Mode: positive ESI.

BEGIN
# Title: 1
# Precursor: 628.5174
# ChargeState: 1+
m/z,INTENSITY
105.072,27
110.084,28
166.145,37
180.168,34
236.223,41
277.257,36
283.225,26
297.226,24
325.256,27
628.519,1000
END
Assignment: Formula: undetermined. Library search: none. RT = 4.6 min

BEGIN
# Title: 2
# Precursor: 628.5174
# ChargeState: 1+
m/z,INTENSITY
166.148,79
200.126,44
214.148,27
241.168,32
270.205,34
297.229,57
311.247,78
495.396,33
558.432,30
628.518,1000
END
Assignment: Formula: undetermined. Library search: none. RT = 4.6 min

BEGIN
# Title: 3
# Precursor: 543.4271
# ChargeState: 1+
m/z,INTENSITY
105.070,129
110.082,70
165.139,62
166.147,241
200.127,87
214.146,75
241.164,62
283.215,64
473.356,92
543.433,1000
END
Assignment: Small ions: 165.139 C10H17N2+, 105.070 C8H9+. Formula: undetermined. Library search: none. RT = 4.7 min

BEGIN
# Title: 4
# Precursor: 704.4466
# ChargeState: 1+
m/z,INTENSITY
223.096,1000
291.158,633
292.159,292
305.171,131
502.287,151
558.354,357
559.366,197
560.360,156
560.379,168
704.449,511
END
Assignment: Formula: undetermined. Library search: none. RT = 4.7 min

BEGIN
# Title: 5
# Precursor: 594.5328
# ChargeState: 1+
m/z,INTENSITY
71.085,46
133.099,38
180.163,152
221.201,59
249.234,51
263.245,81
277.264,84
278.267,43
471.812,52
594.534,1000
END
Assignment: Small ions: 71.085 C5H11+. Formula: undetermined. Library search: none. RT = 4.8 min

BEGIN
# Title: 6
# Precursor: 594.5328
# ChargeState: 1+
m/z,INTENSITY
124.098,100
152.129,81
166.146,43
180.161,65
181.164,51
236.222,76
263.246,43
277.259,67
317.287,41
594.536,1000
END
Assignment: Formula: undetermined. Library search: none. RT = 4.8 min

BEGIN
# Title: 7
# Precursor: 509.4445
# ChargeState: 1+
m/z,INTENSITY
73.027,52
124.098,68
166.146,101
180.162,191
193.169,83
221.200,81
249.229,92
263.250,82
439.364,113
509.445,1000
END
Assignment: Tentative formulas, best first: C34H57N2O+ (73% of fragment height). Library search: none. RT = 4.8 min

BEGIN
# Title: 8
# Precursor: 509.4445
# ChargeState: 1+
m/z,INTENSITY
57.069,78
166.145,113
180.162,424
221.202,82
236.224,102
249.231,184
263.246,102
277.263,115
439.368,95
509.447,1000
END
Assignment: Small ions: 57.069 C4H9+. Formula: undetermined. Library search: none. RT = 4.8 min

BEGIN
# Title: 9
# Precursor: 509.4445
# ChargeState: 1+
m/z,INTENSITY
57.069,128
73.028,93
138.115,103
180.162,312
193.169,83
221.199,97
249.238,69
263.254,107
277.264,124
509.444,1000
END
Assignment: Small ions: 73.028 C3H5O2+, 57.069 C4H9+. Formula: undetermined. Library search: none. RT = 4.9 min

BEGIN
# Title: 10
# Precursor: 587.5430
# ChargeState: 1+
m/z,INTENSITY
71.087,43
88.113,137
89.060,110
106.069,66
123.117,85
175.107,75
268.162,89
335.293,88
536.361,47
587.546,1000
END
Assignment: [M+Na]+ of C36H72N2O2; a weak lead is N-[2-(hexadecanoylamino)ethyl]octadecanamide, CCCCCCCCCCCCCCCCCC(=O)NCCNC(=O)CCCCCCCCCCCCCCC or something close to it. This ion alone may not settle the call. RT = 4.9 min.
Fragment ions: 88.113: C5H14N+ | 123.117: C9H15+ | 587.546: C36H72N2NaO2+ (precursor)

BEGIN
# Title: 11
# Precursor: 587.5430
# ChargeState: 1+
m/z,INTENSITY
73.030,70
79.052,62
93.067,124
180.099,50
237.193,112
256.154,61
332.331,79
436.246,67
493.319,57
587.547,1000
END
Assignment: [M+Na]+ of C36H72N2O2; a weak lead is N-[2-(hexadecanoylamino)ethyl]octadecanamide, CCCCCCCCCCCCCCCCCC(=O)NCCNC(=O)CCCCCCCCCCCCCCC or something close to it. This ion alone may not settle the call. RT = 4.9 min.
Fragment ions: 180.099: C8H15NNaO2+ | 237.193: C12H26N2NaO+ | 587.547: C36H72N2NaO2+ (precursor)

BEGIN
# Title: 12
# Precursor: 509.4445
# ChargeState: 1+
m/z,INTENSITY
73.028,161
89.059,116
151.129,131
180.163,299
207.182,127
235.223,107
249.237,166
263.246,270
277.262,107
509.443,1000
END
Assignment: Small ions: 89.059 C4H9O2+, 73.028 C3H5O2+. Often a marker: 89.059 (polyethylene glycol unit); isomers are possible. Formula: undetermined. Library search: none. RT = 4.9 min

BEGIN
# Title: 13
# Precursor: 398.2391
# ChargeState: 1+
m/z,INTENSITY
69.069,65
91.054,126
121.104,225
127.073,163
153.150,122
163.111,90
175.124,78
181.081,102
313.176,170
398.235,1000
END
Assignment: Small ions: 91.054 C7H7+, 69.069 C5H9+. Often a marker: 91.054 (benzyl or tropylium); isomers are possible. Formula: undetermined. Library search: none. RT = 4.9 min

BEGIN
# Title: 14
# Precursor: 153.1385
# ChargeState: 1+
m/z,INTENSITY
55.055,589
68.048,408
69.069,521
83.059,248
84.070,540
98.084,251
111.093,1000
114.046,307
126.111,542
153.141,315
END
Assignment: Composition C9H17N2+; not identified further. Some main peaks are unassigned, so the spectrum may be mixed. RT = 5.0 min

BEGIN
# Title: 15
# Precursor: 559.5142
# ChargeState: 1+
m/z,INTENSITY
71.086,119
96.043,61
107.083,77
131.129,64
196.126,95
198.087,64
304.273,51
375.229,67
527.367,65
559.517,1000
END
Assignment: Small ions: 131.129 C5H15N4+, 71.086 C5H11+. Formula: undetermined. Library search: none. RT = 5.1 min

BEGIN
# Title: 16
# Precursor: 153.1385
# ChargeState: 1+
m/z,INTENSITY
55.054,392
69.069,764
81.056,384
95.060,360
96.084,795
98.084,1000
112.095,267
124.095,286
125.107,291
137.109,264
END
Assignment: Mass differences fit C2H4 to 125.107. Small ions: 137.109 C8H13N2+, 125.107 C7H13N2+, 69.069 C5H9+, 55.054 C4H7+. Formula: undetermined. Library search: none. RT = 5.1 min

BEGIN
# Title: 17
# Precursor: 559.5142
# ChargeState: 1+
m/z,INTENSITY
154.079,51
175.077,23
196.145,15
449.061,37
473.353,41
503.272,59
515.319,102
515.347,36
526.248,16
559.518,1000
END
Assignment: Best ion formula, uncertain: C34H68N2NaO2+. This ion alone may not settle the call. RT = 5.1 min

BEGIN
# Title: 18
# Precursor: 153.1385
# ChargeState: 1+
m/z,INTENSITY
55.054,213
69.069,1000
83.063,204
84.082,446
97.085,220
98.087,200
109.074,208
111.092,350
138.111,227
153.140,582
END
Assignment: Mass differences fit C3H6 to 111.092. Small ions: 111.092 C6H11N2+, 69.069 C5H9+, 55.054 C4H7+. Formula: undetermined. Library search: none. RT = 5.1 min

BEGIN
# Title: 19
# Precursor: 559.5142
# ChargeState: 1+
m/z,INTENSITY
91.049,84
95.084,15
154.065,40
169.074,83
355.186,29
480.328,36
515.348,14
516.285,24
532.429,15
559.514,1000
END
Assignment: Composition C34H68N2NaO2+; not identified further. This ion alone may not settle the call. RT = 5.1 min

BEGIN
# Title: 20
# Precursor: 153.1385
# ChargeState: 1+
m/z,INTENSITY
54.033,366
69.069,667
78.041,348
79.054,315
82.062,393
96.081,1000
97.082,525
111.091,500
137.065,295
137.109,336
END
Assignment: Composition C9H17N2+; not identified further. Some main peaks are unassigned, so the spectrum may be mixed. RT = 5.2 min

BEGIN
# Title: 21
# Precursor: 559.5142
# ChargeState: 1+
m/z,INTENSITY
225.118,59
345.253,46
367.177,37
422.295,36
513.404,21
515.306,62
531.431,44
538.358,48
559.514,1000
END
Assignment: Composition C34H68N2NaO2+; not identified further. This ion alone may not settle the call. RT = 5.2 min

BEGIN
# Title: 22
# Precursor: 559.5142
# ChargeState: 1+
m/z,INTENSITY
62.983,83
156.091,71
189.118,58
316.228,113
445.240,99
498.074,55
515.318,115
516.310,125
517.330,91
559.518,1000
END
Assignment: Composition C34H68N2NaO2+; not identified further. This ion alone may not settle the call. RT = 5.3 min

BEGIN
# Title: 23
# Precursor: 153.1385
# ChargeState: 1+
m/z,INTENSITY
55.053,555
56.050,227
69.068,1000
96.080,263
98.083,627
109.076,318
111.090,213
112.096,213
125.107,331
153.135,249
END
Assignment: Composition C9H17N2+; not identified further. Class: Azepanes. A better scan would help confirm this. RT = 5.3 min.
Fragment ions: 55.053: C4H7+ loss of C5H10N2 | 56.050: C3H6N+ loss of C6H11N | 96.080: C6H10N+ loss of C3H7N | 109.076: C6H9N2+ loss of C3H8 | 125.107: C7H13N2+ loss of C2H4

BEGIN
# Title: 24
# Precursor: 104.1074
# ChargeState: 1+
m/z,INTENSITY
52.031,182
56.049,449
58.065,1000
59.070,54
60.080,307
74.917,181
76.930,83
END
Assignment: [M]+ of C5H14NO; best candidate, uncertain: Choline, C[N+](C)(C)CCO. Class: Organonitrogen compounds. RT = 5.3 min.
Fragment ions: 56.049: C3H6N+ loss of C2H8O | 58.065: C3H8N+ loss of C2H6O | 60.080: C3H10N+ loss of C2H4O
Chance of each structure for C5H14NO [M]+: Choline, C[N+](C)(C)CCO (0.52) | something else (0.48)

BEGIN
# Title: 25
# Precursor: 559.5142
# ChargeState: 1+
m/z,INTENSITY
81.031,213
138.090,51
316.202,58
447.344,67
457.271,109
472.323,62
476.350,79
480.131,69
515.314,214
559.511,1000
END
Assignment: Composition C34H68N2NaO2+; not identified further. This ion alone may not settle the call. RT = 5.3 min

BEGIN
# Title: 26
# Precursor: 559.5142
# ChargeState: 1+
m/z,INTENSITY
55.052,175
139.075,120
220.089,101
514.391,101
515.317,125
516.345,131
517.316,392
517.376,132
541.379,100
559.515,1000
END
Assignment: Composition C34H68N2NaO2+; not identified further. This ion alone may not settle the call. RT = 5.4 min

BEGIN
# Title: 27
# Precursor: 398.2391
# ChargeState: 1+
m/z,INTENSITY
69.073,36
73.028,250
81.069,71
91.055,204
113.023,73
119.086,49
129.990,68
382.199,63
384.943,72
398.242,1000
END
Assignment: Small ions: 119.086 C9H11+, 113.023 C5H5O3+, 73.028 C3H5O2+. Formula: undetermined. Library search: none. RT = 5.4 min

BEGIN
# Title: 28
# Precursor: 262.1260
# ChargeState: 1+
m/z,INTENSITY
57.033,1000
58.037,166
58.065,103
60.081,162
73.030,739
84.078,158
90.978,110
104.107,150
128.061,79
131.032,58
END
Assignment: Best ion formula, uncertain: C11H20NO6+. RT = 5.4 min.
Fragment ions: 57.033: C3H5O+ | 58.065: C3H8N+ | 60.081: C3H10N+ | 73.030: C3H5O2+ | 104.107: C5H14NO+ | 131.032: C5H7O4+

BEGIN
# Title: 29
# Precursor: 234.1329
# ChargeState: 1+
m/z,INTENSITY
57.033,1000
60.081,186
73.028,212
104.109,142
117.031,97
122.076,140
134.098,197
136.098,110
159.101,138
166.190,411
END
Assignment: Best ion formula, uncertain: C10H20NO5+. RT = 5.4 min.
Fragment ions: 57.033: C3H5O+ | 60.081: C3H10N+ | 73.028: C3H5O2+ | 159.101: C8H15O3+ loss of C2H5NO2

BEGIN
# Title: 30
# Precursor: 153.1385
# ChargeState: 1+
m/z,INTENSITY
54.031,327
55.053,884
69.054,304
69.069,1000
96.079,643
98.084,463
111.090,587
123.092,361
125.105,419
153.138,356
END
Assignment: Composition C9H17N2+; not identified further. A better scan would help confirm this. RT = 5.5 min

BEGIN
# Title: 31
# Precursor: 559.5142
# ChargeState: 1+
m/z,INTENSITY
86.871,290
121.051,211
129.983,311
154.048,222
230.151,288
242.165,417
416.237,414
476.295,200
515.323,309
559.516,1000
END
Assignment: Composition C34H68N2NaO2+; not identified further. This ion alone may not settle the call. RT = 5.5 min

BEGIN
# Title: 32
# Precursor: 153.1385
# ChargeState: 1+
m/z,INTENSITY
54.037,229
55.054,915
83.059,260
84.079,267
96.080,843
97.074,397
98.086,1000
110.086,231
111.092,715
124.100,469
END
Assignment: Composition C9H17N2+; not identified further. Class: Azepanes. A better scan would help confirm this. RT = 5.5 min.
Fragment ions: 55.054: C4H7+ loss of C5H10N2 | 96.080: C6H10N+ loss of C3H7N | 111.092: C6H11N2+ loss of C3H6

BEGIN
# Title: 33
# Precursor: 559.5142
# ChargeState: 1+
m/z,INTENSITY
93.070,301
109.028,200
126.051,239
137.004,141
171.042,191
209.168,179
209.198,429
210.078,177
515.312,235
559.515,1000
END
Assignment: Best ion formula, uncertain: C34H68N2NaO2+. This ion alone may not settle the call. RT = 5.5 min

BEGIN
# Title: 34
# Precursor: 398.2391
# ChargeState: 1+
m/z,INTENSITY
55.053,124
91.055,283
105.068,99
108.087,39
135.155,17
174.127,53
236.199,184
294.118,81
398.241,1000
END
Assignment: Best ion formula, uncertain: C23H32N3O3+. A better scan would help confirm this. RT = 5.6 min.
Fragment ions: 55.053: C4H7+ | 91.055: C7H7+ | 174.127: C12H16N+ | 236.199: C15H26NO+ | 398.241: C23H32N3O3+ (precursor)

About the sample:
Study organism: Marine sponges, algae and tunicates
Study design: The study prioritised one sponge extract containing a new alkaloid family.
Material: marine sponge n-BuOH extract
Extract: n-BuOH partition of EtOH extract
Method: UPLC-QTOF MS/MS, Agilent 6545
Project: Marine Specimens Lab
MassIVE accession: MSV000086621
